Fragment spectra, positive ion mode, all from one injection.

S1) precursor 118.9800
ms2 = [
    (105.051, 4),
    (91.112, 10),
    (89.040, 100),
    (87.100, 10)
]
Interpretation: Reads as inorganic or metal-containing ion. A better scan would help confirm this. Confidence 0.78. It comes off at 593 s.

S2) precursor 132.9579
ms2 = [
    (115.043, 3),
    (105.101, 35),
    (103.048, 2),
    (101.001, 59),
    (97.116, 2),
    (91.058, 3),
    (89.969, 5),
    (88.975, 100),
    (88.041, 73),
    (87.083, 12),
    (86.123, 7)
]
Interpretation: Reads as inorganic or metal-containing ion. A better scan would help confirm this. Confidence 0.65. It comes off at 593 s.

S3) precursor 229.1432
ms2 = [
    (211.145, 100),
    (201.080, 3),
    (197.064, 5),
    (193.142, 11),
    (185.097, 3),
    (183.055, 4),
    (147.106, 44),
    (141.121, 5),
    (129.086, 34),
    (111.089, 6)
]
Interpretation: Best ion formula, uncertain: C12H21O4+. A better scan would help confirm this. Much of the strong signal is not assigned to this ion. It comes off at 594 s.

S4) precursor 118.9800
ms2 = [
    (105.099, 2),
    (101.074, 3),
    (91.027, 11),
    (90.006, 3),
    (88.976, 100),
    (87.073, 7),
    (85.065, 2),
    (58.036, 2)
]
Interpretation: Reads as inorganic or metal-containing ion. Confidence 0.80. It comes off at 594 s.

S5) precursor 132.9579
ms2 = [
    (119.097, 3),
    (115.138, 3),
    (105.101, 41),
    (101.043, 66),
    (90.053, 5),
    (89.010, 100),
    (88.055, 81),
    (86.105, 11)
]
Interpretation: Reads as inorganic or metal-containing ion. A better scan would help confirm this. Confidence 0.59. It comes off at 595 s.

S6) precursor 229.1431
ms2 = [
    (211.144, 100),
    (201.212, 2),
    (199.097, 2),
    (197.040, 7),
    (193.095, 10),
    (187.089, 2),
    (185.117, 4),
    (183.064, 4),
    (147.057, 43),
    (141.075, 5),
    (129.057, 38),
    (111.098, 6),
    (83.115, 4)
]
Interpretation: Best ion formula, uncertain: C12H21O4+. A better scan would help confirm this. Much of the strong signal is not assigned to this ion. It comes off at 595 s.

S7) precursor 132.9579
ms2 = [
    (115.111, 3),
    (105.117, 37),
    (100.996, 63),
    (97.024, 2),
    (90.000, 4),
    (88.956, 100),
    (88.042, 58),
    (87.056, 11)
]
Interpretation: Reads as inorganic or metal-containing ion. A better scan would help confirm this. Confidence 0.74. It comes off at 596 s.

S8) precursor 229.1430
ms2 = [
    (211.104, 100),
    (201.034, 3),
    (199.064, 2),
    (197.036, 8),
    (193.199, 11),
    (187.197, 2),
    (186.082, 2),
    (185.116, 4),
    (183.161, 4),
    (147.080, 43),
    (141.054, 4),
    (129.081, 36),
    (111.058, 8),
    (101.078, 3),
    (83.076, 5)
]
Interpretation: Best ion formula, uncertain: C12H21O4+. A better scan would help confirm this. Much of the strong signal is not assigned to this ion. It comes off at 596 s.

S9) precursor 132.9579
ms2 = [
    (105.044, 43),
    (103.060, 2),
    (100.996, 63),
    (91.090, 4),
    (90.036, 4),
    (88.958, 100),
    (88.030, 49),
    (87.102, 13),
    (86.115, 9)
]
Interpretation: Reads as inorganic or metal-containing ion. A better scan would help confirm this. Confidence 0.72. It comes off at 597 s.

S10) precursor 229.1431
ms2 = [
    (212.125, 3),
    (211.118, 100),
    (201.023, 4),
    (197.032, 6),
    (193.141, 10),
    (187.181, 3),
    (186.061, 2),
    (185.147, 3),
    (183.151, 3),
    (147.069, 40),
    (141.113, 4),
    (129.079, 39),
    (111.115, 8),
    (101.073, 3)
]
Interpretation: Composition C12H21O4+; not identified further. A better scan would help confirm this. Much of the strong signal is not assigned to this ion. It comes off at 597 s.

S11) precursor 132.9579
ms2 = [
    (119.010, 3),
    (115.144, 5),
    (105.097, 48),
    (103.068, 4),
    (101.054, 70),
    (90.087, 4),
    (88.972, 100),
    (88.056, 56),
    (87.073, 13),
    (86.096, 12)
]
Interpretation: Reads as inorganic or metal-containing ion. A better scan would help confirm this. Confidence 0.63. It comes off at 598 s.

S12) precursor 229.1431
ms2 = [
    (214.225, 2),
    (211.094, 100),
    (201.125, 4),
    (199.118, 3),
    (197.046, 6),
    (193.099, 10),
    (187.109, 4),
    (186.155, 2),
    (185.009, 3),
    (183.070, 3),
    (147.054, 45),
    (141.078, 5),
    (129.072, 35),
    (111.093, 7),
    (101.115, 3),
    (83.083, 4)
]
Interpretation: Composition C12H21O4+; not identified further. A better scan would help confirm this. Much of the strong signal is not assigned to this ion. It comes off at 598 s.

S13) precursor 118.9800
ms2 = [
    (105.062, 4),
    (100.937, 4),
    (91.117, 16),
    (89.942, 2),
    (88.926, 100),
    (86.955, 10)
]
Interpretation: Reads as inorganic or metal-containing ion. Confidence 0.65. It comes off at 599 s.

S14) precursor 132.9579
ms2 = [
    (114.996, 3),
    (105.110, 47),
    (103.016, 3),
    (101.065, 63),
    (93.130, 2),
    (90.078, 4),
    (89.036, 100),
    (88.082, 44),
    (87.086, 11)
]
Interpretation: Reads as inorganic or metal-containing ion. A better scan would help confirm this. Confidence 0.68. It comes off at 599 s.

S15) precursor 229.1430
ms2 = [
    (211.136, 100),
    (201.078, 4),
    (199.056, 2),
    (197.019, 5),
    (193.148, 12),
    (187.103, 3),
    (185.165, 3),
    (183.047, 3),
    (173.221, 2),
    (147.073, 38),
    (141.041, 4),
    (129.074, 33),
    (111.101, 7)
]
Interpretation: Best ion formula, uncertain: C12H21O4+. A better scan would help confirm this. It comes off at 599 s.

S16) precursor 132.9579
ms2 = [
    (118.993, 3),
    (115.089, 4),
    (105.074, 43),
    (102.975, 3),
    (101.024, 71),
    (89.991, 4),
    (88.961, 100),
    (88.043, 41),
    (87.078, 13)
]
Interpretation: Reads as inorganic or metal-containing ion. A better scan would help confirm this. Confidence 0.69. It comes off at 600 s.

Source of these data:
Species: Homo sapiens
Acquired on: LTQ Orbitrap Velos (Thermo Scientific)
Preparation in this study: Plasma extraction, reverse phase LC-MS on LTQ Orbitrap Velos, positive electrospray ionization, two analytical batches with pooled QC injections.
Material: maternal plasma
Dataset: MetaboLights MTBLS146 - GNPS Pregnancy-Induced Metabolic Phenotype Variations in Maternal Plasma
